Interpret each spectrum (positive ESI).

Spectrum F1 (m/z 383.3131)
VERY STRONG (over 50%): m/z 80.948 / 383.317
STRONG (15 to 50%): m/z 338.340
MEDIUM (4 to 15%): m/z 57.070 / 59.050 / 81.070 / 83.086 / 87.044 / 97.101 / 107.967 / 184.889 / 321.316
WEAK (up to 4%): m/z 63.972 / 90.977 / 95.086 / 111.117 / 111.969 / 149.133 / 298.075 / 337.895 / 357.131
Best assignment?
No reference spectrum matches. Formula: undetermined. It comes off at 5.7 min.

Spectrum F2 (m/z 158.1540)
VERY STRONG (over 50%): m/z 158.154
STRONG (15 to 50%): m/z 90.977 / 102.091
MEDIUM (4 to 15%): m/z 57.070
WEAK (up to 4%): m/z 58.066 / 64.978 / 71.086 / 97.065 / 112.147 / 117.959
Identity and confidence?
Ion C9H20NO+, likely [M+H]+ of C9H19NO; structure open. It comes off at 5.7 min.

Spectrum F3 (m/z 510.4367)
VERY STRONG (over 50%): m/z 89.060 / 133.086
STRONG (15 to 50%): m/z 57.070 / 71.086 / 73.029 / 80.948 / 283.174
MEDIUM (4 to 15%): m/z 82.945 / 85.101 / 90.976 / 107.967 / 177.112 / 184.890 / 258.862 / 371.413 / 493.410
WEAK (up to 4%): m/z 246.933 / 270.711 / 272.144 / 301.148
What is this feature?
Tentatively CCCCCCCCCCCCCCCOCCOCCOCCOCCOCCOCCO or a related isomer (C27H56O7, [M+NH4]+). (p = 0.63). It comes off at 5.7 min.
Structure candidates for C27H56O7 [M+NH4]+, most likely first: 0.63 CCCCCCCCCCCCCCCOCCOCCOCCOCCOCCOCCO; 0.37 other
Peaks: 57.070 C4H9+; 71.086 C5H11+; 73.029 C3H5O2+; 85.101 C6H13+; 283.174 C12H27O7+; 493.410 C27H57O7+ (NH3 lost)

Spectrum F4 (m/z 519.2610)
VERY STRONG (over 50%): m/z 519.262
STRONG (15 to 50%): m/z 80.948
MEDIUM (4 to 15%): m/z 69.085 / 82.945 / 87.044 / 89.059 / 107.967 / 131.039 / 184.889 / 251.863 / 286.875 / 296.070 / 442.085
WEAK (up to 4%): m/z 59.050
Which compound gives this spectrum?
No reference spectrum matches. Formula: undetermined. It comes off at 5.8 min.

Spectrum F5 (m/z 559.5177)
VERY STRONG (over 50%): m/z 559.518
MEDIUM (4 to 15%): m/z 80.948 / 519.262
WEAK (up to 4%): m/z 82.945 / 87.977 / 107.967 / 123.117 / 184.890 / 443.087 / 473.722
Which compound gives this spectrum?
Composition C34H68N2NaO2+; not identified further. Another ion of the same compound would help confirm this. It comes off at 5.8 min.

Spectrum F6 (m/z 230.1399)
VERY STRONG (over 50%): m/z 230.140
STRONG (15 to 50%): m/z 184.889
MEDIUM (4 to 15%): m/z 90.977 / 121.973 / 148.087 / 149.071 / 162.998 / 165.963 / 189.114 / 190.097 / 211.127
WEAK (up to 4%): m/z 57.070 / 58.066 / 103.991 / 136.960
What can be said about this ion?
Tentative composition C12H16N5+. This spectrum alone may not be enough to confirm it. It comes off at 5.8 min.

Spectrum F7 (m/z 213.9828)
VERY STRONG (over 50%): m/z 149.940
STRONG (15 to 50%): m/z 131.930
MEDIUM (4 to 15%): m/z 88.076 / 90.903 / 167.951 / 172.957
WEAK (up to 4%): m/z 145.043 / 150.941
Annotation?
Likely inorganic or metal-containing ion. (p = 0.80). It comes off at 5.8 min.

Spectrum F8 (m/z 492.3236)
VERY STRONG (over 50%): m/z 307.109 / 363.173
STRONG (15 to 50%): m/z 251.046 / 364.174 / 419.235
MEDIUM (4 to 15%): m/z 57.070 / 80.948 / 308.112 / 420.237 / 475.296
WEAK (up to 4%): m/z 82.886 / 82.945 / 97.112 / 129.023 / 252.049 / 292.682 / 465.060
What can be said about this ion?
Tentatively bis(2,4-ditert-butylphenyl) hydrogen phosphate, CC(C)(C)c1ccc(OP(=O)(O)Oc2ccc(C(C)(C)C)cc2C(C)(C)C)c(C(C)(C)C)c1 (C28H43O4P, [M+NH4]+). Likely class: Organic phosphoric acids and derivatives. (p = 0.64). It comes off at 5.7 min.
Structure candidates for C28H43O4P [M+NH4]+, most likely first: 0.64 bis(2,4-ditert-butylphenyl) hydrogen phosphate, CC(C)(C)c1ccc(OP(=O)(O)Oc2ccc(C(C)(C)C)cc2C(C)(C)C)c(C(C)(C)C)c1; 0.04 bis(2,6-ditert-butylphenyl) hydrogen phosphate, CC(C)(C)c1cccc(C(C)(C)C)c1OP(=O)(O)Oc1c(C(C)(C)C)cccc1C(C)(C)C; 0.03 bis(3,5-ditert-butylphenyl) hydrogen phosphate, CC(C)(C)c1cc(OP(=O)(O)Oc2cc(C(C)(C)C)cc(C(C)(C)C)c2)cc(C(C)(C)C)c1; 0.29 other
Peaks: 57.070 C4H9+; 251.046 C12H12O4P+; 307.109 C16H20O4P+; 363.173 C20H28O4P+; 419.235 C24H36O4P+ (C4H11N lost); 475.296 C28H44O4P+ (NH3 lost)

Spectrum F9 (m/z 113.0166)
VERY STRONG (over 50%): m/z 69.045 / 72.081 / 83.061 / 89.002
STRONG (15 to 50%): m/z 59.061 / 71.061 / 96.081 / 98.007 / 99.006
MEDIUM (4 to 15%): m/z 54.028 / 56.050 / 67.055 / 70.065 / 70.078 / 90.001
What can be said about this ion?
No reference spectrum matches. Formula: undetermined. It comes off at 5.7 min.

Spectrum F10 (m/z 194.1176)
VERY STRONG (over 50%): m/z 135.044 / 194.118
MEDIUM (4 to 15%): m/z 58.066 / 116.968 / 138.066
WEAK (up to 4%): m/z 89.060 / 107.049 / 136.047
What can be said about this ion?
Tentatively (4-carboxyphenyl)methyl-trimethylazanium, C[N+](C)(C)Cc1ccc(C(=O)O)cc1 (C11H16NO2, [M]+). (p = 0.56). It comes off at 5.6 min.
Structure candidates for C11H16NO2 [M]+, most likely first: 0.56 (4-carboxyphenyl)methyl-trimethylazanium, C[N+](C)(C)Cc1ccc(C(=O)O)cc1; 0.06 (3-carboxyphenyl)methyl-trimethylazanium, C[N+](C)(C)Cc1cccc(C(=O)O)c1; 0.38 other
Peaks: 58.066 C3H8N+; 107.049 C7H7O+ (C4H9NO lost); 135.044 C8H7O2+ (C3H9N lost); 138.066 C8H10O2+•; 194.118 C11H16NO2+ precursor

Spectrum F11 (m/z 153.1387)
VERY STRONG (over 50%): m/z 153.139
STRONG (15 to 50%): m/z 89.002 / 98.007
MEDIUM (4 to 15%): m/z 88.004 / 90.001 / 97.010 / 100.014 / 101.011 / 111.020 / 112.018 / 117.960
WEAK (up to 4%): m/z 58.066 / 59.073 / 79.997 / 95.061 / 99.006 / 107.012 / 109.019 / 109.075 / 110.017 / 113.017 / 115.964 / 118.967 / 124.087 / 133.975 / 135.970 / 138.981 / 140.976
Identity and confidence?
Composition C9H17N2+; not identified further. Another ion of the same compound would help confirm this. It comes off at 5.7 min.

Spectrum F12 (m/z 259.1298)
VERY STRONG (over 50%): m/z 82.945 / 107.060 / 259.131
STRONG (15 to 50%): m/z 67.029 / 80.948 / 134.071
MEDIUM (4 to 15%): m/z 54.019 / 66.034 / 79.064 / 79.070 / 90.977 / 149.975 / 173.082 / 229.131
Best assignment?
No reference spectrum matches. Formula: undetermined. It comes off at 5.8 min.

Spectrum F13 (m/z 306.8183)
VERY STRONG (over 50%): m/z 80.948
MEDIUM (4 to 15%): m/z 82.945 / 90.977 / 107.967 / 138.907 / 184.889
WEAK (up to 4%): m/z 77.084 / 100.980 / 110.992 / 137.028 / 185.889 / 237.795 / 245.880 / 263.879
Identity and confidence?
Likely inorganic or metal-containing ion. (p = 0.80). It comes off at 5.7 min.

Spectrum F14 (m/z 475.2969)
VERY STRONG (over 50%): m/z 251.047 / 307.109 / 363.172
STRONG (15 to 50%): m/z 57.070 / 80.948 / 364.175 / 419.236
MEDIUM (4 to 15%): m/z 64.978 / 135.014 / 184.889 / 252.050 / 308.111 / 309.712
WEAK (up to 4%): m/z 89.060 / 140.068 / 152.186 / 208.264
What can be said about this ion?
Tentatively bis(2,4-ditert-butylphenyl) hydrogen phosphate, CC(C)(C)c1ccc(OP(=O)(O)Oc2ccc(C(C)(C)C)cc2C(C)(C)C)c(C(C)(C)C)c1 (C28H43O4P, [M+H]+). (p = 0.57). It comes off at 5.7 min.
Structure candidates for C28H43O4P [M+H]+, most likely first: 0.57 bis(2,4-ditert-butylphenyl) hydrogen phosphate, CC(C)(C)c1ccc(OP(=O)(O)Oc2ccc(C(C)(C)C)cc2C(C)(C)C)c(C(C)(C)C)c1; 0.43 other
Peaks: 57.070 C4H9+; 251.047 C12H12O4P+; 307.109 C16H20O4P+; 363.172 C20H28O4P+; 419.236 C24H36O4P+ (C4H8 lost)

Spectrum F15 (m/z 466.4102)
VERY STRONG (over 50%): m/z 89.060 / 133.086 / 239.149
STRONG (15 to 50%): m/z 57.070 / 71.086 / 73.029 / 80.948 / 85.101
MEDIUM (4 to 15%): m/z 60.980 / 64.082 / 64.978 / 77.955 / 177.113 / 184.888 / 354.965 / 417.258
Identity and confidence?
Tentatively CCCCCCCCCCCCCCCOCCOCCOCCOCCOCCO or a related isomer (C25H52O6, [M+NH4]+). (p = 0.57). It comes off at 5.7 min.
Structure candidates for C25H52O6 [M+NH4]+, most likely first: 0.57 CCCCCCCCCCCCCCCOCCOCCOCCOCCOCCO; 0.43 other
Peaks: 57.070 C4H9+; 71.086 C5H11+; 73.029 C3H5O2+; 85.101 C6H13+; 239.149 C10H23O6+

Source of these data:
Instrument: Q Exactive
Method: C18 UHPLC, Q Exactive, positive mode
Run type: blank
Dataset: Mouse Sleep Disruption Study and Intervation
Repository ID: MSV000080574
